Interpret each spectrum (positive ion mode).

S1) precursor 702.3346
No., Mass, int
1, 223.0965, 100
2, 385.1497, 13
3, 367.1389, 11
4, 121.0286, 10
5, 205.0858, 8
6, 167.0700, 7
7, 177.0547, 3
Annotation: Tentative formulas, best first: C33H52NO15+ (100% of fragment height). Top candidate: [M+NH4]+ of C33H48O15. If C33H52NO15+: peaks explained: 385.1497 C18H25O9+, 367.1389 C18H23O8+, 223.0965 C12H15O4+, 205.0858 C12H13O3+, 167.0700 C9H11O3+, 121.0286 C7H5O2+. Retention 335 s.

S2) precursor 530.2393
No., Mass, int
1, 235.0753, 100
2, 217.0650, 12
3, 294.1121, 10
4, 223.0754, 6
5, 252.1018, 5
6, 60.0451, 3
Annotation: Tentative formulas, best first: C28H36NO9+ (100% of fragment height). If C28H36NO9+: fragments: 294.1121 C18H16NO3+, 252.1018 C16H14NO2+, 235.0753 C16H11O2+, 223.0754 C15H11O2+, 217.0650 C16H9O+. Retention 343 s.

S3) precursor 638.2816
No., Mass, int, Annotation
1, 193.0860, 100, C11H13O3+
2, 161.0597, 93, C10H9O2+
3, 355.1176, 36, C20H19O6+
4, 327.1234, 11, C19H19O5+
5, 245.0803, 11, C14H13O4+
6, 133.0648, 9, C9H9O+
7, 299.0908, 5, C17H15O5+
8, 167.0705, 4, C9H11O3+
9, 309.1128, 4, C19H17O4+
10, 105.0702, 3, 
Annotation: Best ion formula, uncertain: C31H44NO13+. Confidence 0.81. Retention 347 s.

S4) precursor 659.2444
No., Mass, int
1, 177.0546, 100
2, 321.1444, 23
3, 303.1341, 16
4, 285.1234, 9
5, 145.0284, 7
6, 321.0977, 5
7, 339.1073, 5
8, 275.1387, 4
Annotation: Tentative formulas, best first: C32H39N2O13+ (100% of fragment height). Retention 350 s.

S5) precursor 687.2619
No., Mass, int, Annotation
1, 687.2625, 100, C33H44NaO14+ precursor
2, 377.0840, 87, C16H18NaO9+
3, 669.2515, 35, C33H42NaO13+ (H2O lost)
4, 641.2545, 31, C32H42NaO12+ (CH2O2 lost)
5, 395.1448, 21, C21H24NaO6+
6, 475.1565, 15, C22H28NaO10+
7, 359.0735, 13, C16H16NaO8+
8, 613.1890, 11, C29H34NaO13+ (C4H10O lost)
9, 259.0933, 11, C13H16NaO4+
10, 376.0751, 9, 
11, 495.1961, 8, 
12, 215.0524, 8, C7H12NaO6+
13, 205.0470, 5, C9H10NaO4+
14, 595.1743, 4, 
15, 567.1795, 4, 
16, 217.0839, 4, C11H14NaO3+
17, 625.2632, 4, C32H42NaO11+ (CH2O3 lost)
18, 185.0194, 3, 
19, 206.0511, 3, 
20, 197.0420, 3, 
21, 421.1276, 3, 
22, 137.0598, 3, 
Annotation: C33H44NaO14+; most likely C33H44O14 as [M+Na]+. No structure assigned. Confidence 0.71. Retention 369 s.

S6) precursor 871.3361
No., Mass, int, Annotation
1, 709.2829, 100, C36H46NaO13+ (C6H10O5 lost)
2, 871.3328, 88, C42H56NaO18+ precursor
3, 456.1387, 18, C22H25NaO9+•
4, 618.1948, 7, 
5, 175.8973, 5, 
6, 405.8310, 5, 
7, 107.0075, 4, 
Annotation: Best ion formula, uncertain: C42H56NaO18+. Confidence 0.51. Retention 374 s.

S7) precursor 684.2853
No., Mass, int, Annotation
1, 209.0808, 100, C11H13O4+
2, 177.0548, 30, C10H9O3+
3, 181.0862, 20, C10H13O3+
4, 365.0861, 17, C17H17O9+
5, 149.0592, 13, C9H9O2+
6, 193.0501, 10, C10H9O4+
7, 153.0915, 8, C9H13O2+
8, 191.0713, 6, C11H11O3+
9, 383.0964, 6, C17H19O10+
10, 179.0708, 5, C10H11O3+
11, 195.0658, 5, C10H11O4+
12, 163.0393, 5, C9H7O3+
13, 351.0712, 5, C16H15O9+
14, 93.0339, 4, C6H5O+
15, 137.0601, 4, 
16, 192.0786, 3, 
17, 337.7220, 3, 
18, 167.0341, 3, 
Annotation: C32H46NO15+; most likely C32H42O15 as [M+NH4]+. No structure assigned. Confidence 0.84. Retention 375 s.

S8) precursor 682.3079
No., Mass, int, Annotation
1, 163.0389, 100, C9H7O3+
2, 399.1434, 69, C22H23O7+
3, 283.0601, 45, C16H11O5+
4, 325.0704, 30, C18H13O6+
5, 237.1119, 22, C13H17O4+
6, 357.1327, 19, C20H21O6+
7, 343.0815, 15, C18H15O7+
8, 181.0493, 7, C9H9O4+
9, 137.0233, 7, C7H5O3+
10, 233.0439, 5, C12H9O5+
11, 355.1034, 5, C16H19O9+
12, 297.0759, 4, 
13, 147.0442, 3, 
Annotation: Best ion formula, uncertain: C33H48NO14+. Confidence 0.51. Retention 376 s.

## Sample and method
Organism or sample type: Nandina domestica
Mass spectrometer: Orbitrap Fusion
Setting: botanical garden, adult live plants
Material: leaf
Study: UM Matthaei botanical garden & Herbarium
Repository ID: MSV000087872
